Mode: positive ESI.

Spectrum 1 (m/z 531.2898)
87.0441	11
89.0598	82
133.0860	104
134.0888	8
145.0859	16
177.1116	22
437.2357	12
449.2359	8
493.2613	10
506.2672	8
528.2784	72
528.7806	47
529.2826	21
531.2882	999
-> Fragments with one fitting formula: 145.0859 C7H13O3+, 133.0860 C6H13O3+, 89.0598 C4H9O2+, 87.0441 C4H7O2+. Possible markers: 133.0860 (polyethylene glycol unit), 89.0598 (polyethylene glycol unit). It comes off at 164 s.

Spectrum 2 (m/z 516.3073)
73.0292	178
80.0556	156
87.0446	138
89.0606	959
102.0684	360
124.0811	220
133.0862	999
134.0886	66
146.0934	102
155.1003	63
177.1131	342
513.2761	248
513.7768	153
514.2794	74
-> Fragments with one fitting formula: 133.0862 C6H13O3+, 87.0446 C4H7O2+. Possible markers: 133.0862 (polyethylene glycol unit). It comes off at 168 s.

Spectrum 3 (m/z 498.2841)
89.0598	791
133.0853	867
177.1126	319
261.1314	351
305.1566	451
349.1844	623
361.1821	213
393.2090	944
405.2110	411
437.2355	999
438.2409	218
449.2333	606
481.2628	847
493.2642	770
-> Fragments with one fitting formula: 89.0598 C4H9O2+. Possible markers: 89.0598 (polyethylene glycol unit). It comes off at 163 s.

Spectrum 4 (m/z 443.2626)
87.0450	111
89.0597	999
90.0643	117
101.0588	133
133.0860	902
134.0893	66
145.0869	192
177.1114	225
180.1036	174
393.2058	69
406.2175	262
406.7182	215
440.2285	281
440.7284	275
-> Fragments with one fitting formula: 133.0860 C6H13O3+, 89.0597 C4H9O2+. Possible markers: 133.0860 (polyethylene glycol unit), 89.0597 (polyethylene glycol unit). It comes off at 161 s.

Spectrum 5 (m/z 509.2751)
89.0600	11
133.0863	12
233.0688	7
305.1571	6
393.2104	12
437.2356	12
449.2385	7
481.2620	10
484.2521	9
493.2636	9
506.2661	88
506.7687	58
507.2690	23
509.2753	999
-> Fragments with one fitting formula: 133.0863 C6H13O3+, 89.0600 C4H9O2+. It comes off at 162 s.

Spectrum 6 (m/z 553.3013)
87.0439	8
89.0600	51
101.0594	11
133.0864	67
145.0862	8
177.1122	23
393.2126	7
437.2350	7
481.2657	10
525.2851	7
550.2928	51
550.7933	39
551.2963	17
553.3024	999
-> Fragments with one fitting formula: 145.0862 C7H13O3+, 133.0864 C6H13O3+, 89.0600 C4H9O2+, 87.0439 C4H7O2+. Possible markers: 133.0864 (polyethylene glycol unit), 89.0600 (polyethylene glycol unit). It comes off at 165 s.

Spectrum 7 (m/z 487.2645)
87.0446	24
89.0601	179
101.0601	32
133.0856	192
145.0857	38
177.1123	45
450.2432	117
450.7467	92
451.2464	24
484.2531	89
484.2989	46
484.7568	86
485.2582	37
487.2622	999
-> Fragments with one fitting formula: 101.0601 C5H9O2+, 89.0601 C4H9O2+, 87.0446 C4H7O2+. Possible markers: 89.0601 (polyethylene glycol unit). It comes off at 163 s.

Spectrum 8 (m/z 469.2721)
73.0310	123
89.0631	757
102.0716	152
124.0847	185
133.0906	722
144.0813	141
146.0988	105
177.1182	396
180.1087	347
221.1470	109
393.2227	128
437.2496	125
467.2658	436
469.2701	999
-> Ion formula probably C27H42KO4+. This ion alone may not settle the call. Much of the strong signal is not assigned to this ion. It comes off at 173 s.
